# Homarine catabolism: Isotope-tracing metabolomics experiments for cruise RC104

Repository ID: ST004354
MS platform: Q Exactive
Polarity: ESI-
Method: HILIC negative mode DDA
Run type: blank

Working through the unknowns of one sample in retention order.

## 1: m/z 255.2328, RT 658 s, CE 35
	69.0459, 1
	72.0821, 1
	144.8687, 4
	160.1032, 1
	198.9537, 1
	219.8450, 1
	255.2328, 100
Best ion formula, uncertain: C16H31O2-. This scan alone may not settle the call.

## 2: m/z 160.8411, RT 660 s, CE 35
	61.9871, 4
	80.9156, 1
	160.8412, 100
Reads as inorganic or metal-containing ion. (p = 0.80)

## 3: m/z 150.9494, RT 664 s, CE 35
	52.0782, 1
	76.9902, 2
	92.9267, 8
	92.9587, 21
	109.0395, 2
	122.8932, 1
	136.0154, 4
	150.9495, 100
Reads as inorganic or metal-containing ion. (p = 0.80)

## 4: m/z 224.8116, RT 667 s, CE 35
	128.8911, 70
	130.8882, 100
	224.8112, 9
Reads as inorganic or metal-containing ion. (p = 0.80)

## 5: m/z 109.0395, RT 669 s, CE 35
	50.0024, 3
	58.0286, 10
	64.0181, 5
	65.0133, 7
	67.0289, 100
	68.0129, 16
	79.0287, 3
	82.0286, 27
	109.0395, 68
Precursor loses C2H2O to 67.0289. The spectrum may be mixed.

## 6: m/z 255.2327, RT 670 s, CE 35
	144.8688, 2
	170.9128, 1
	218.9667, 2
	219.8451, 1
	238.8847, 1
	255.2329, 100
Ion formula C16H31O2-; adduct and structure open.

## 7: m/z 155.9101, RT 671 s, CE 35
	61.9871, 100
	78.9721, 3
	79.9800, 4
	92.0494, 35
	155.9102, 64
Reads as inorganic or metal-containing ion. (p = 0.80)

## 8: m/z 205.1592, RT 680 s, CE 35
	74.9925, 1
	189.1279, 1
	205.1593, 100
Best ion formula, uncertain: C14H21O-. This scan alone may not settle the call.

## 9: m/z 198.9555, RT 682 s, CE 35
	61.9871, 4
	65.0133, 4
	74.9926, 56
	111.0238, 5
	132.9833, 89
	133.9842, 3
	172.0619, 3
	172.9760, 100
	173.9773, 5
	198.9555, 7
Reads as inorganic or metal-containing ion. (p = 0.80)

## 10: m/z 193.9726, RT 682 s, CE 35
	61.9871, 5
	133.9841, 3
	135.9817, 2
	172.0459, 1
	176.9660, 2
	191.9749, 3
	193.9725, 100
Reads as inorganic or metal-containing ion. This scan alone may not settle the call. (p = 0.78)

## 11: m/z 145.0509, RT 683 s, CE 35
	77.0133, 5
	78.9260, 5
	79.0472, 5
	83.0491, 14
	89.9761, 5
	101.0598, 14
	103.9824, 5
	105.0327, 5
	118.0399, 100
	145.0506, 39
Best ion formula, uncertain: C6H9O4-. This scan alone may not settle the call. Much of the strong signal is not assigned to this ion.

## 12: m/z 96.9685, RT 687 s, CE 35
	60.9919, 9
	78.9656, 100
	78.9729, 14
Reads as inorganic or metal-containing ion. (p = 0.80)

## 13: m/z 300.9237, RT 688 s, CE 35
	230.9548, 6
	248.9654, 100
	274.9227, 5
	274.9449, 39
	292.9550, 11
Reads as inorganic or metal-containing ion. (p = 0.80)

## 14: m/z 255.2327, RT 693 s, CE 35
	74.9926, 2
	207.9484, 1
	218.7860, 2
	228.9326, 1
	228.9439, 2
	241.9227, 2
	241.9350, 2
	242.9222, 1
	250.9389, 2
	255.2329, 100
Ion formula C16H31O2-; adduct and structure open.

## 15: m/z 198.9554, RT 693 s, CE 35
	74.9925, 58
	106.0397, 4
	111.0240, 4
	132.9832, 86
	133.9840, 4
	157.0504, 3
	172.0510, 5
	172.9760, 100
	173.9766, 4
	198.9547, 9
Reads as inorganic or metal-containing ion. (p = 0.80)
